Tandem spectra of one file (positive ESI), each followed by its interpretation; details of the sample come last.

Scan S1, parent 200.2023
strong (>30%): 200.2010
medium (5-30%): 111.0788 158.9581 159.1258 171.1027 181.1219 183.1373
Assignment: Composition C12H26NO+; not identified further. This scan alone may not settle the call. Retention time: 261 s.

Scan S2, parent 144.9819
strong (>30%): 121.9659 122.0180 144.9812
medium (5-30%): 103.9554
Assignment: Reads as inorganic or metal-containing ion. (p = 0.80). Retention time: 268 s.

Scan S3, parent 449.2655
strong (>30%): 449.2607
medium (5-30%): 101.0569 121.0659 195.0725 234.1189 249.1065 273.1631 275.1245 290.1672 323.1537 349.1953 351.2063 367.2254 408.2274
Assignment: Small ions: 121.0659 C8H9O+. No formula scored well. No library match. Retention time: 268 s.

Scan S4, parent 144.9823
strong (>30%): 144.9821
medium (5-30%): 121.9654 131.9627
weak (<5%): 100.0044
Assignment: Tentative composition C5H2N2NaS+. This scan alone may not settle the call. Retention time: 269 s.

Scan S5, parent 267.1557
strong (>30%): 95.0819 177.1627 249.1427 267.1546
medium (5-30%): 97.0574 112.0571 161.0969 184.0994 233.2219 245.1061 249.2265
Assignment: Tentative composition C13H24NaO4+. This scan alone may not settle the call. Retention time: 270 s.

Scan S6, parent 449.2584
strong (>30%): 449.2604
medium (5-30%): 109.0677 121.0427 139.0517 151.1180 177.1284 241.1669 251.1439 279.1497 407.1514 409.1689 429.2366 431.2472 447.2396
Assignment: Losses from the precursor: H2O to 431.2472. No formula scored well. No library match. Retention time: 271 s.

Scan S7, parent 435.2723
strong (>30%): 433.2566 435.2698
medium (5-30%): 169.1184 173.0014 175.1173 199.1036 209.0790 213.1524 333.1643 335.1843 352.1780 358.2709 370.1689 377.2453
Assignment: Tentative composition C25H39O6+. This scan alone may not settle the call. Retention time: 271 s.

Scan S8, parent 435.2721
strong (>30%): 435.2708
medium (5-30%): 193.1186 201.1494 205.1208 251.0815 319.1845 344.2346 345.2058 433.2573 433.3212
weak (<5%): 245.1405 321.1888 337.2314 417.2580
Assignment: Tentative composition C25H39O6+. This scan alone may not settle the call. Retention time: 274 s.

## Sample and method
Sample origin: Homo sapiens
MS platform: maXis
Preparation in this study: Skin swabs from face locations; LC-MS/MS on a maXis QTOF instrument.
Sample metadata: time: day 1, 24 hours after first use; material: facial skin swab; treatment: Colgate facial cleanser
Title: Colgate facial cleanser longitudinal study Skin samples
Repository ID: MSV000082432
